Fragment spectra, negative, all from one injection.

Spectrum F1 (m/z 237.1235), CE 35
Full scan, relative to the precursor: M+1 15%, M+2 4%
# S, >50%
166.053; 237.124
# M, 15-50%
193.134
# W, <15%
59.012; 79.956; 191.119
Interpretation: Best ion formula, uncertain: C12H17N2O3-. A better scan would help confirm this. Elutes at 2.4 min.

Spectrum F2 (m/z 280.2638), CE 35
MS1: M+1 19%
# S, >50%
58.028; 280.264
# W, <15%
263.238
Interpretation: Ion formula C18H34NO-; adduct and structure open. Elutes at 1.5 min.

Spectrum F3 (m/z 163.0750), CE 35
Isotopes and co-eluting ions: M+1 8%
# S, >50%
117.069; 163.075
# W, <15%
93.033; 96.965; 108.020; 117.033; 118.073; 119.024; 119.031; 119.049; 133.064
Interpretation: Mass differences fit CH2O2 to 117.069. Low-mass fragments fit 108.020 C4H2N3O-. Formula: undetermined. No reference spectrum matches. Elutes at 1.8 min.

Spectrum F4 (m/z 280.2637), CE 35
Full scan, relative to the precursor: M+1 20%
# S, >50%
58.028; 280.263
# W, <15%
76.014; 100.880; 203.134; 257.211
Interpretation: Best ion formula, uncertain: C18H34NO-. Elutes at 1.9 min.

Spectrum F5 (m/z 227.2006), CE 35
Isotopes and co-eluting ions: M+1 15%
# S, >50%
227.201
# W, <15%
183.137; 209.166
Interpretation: Best ion formula, uncertain: C14H27O2-. A better scan would help confirm this. Elutes at 2.7 min.

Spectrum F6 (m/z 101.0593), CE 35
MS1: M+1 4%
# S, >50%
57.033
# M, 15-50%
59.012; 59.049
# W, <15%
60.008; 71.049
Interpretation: Mass differences fit C2H2O to 59.049, C3H6 to 59.012. Formula: undetermined. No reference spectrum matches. Elutes at 2.0 min.

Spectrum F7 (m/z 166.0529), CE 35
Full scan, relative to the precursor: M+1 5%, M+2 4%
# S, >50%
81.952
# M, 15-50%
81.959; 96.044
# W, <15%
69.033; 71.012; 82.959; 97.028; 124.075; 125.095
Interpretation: Reads as inorganic or metal-containing ion. (p = 0.80). Elutes at 2.7 min.

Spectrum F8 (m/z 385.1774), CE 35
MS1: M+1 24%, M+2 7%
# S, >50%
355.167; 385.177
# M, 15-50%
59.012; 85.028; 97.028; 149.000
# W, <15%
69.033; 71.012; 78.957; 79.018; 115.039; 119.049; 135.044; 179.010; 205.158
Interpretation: Reads as metal adduct ion. (p = 0.50). Elutes at 1.6 min.

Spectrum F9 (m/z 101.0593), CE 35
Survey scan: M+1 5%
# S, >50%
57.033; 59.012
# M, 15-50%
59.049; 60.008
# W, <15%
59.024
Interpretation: Mass differences fit C2H2O to 59.049, C3H6 to 59.012. Formula: undetermined. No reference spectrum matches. Elutes at 2.4 min.

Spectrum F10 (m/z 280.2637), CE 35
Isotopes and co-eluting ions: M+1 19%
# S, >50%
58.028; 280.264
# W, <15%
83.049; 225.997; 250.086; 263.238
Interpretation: Best ion formula, uncertain: C18H34NO-. Elutes at 2.3 min.

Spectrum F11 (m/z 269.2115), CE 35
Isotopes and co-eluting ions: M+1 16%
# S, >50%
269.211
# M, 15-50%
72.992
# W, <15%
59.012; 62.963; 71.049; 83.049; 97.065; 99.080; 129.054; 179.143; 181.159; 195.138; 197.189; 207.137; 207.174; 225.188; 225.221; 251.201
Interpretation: Best ion formula, uncertain: C16H29O3-. Elutes at 1.6 min.

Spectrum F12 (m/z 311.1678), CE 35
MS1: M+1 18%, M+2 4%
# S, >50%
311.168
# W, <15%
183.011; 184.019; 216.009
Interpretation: Ion formula C17H27O3S-; adduct and structure open. A better scan would help confirm this. Elutes at 1.4 min.

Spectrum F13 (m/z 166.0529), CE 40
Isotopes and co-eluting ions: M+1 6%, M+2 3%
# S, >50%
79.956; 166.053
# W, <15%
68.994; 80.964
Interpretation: Reads as inorganic or metal-containing ion. A better scan would help confirm this. (p = 0.78). Elutes at 2.5 min.

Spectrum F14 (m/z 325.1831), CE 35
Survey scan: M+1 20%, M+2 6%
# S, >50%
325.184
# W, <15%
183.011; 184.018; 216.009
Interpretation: Ion formula C18H29O3S-; adduct and structure open. A better scan would help confirm this. Elutes at 2.3 min.

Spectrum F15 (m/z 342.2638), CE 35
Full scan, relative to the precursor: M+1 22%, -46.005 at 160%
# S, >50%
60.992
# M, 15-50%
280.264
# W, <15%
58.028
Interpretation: Ion formula C19H36NO4-; adduct and structure open. This ion alone may not settle the call. Elutes at 1.6 min.

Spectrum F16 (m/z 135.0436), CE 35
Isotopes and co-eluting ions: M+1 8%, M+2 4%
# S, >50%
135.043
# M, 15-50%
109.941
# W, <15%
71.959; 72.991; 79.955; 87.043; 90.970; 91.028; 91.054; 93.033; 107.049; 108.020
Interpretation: Mass differences fit CO to 107.049, CO2 to 91.054. Low-mass fragments fit 108.020 C4H2N3O-. Formula: undetermined. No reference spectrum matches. Elutes at 2.6 min.

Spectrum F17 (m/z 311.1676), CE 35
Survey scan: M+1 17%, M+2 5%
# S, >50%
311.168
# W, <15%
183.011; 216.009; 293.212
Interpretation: Best ion formula, uncertain: C17H27O3S-. Elutes at 2.3 min.

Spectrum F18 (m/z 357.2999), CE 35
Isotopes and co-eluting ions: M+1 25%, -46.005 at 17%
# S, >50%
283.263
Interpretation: Ion formula C21H41O4-; adduct and structure open. A better scan would help confirm this. (p = 0.98). Elutes at 1.5 min.
Assigned peaks: 283.263 C18H35O2- (loss of C3H6O2)

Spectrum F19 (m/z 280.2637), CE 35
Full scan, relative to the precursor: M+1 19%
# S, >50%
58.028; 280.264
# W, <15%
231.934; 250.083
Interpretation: Best ion formula, uncertain: C18H34NO-. Elutes at 2.7 min.

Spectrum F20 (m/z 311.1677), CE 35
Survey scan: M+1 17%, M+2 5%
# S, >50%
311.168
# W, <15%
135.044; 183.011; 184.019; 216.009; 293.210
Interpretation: Best ion formula, uncertain: C17H27O3S-. Elutes at 1.8 min.

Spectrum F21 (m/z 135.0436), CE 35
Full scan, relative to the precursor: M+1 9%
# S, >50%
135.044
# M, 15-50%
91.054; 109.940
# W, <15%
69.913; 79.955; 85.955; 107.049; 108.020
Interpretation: Mass differences fit CO to 107.049, CO2 to 91.054. Low-mass fragments fit 108.020 C4H2N3O-. Formula: undetermined. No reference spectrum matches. Elutes at 1.8 min.

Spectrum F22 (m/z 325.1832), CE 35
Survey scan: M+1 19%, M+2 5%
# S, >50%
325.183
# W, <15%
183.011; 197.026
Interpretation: Ion formula C18H29O3S-; adduct and structure open. A better scan would help confirm this. Elutes at 1.4 min.

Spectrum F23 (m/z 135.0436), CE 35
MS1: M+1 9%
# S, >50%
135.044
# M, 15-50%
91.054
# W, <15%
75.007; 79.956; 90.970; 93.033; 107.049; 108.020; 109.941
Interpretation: Mass differences fit CO to 107.049, CO2 to 91.054. Low-mass fragments fit 108.020 C4H2N3O-. Formula: undetermined. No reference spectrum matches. Elutes at 2.2 min.

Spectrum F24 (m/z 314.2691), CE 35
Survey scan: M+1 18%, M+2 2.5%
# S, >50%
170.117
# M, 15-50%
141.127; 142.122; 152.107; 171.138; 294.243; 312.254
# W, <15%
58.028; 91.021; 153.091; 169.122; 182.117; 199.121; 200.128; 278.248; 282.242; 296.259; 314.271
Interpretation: Ion formula C18H36NO3-; adduct and structure open. Elutes at 1.7 min.

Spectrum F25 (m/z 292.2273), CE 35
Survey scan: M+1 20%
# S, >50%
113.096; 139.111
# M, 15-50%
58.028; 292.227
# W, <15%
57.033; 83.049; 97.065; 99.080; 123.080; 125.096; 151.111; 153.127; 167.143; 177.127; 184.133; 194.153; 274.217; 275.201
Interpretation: Ion formula C18H30NO2-; adduct and structure open. Some main peaks are unassigned, so the spectrum may be mixed. Elutes at 1.7 min.

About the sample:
Species: Mus musculus
MS platform: Thermo Q Exactive Orbitrap
Health: diabetic pregnancy (hyperglycemic)
Material: fetal heart
Genotype: Akita diabetic dam
Treatment: 13C-glucose infusion of dam for 3 hours
Time: embryonic day 12
Sample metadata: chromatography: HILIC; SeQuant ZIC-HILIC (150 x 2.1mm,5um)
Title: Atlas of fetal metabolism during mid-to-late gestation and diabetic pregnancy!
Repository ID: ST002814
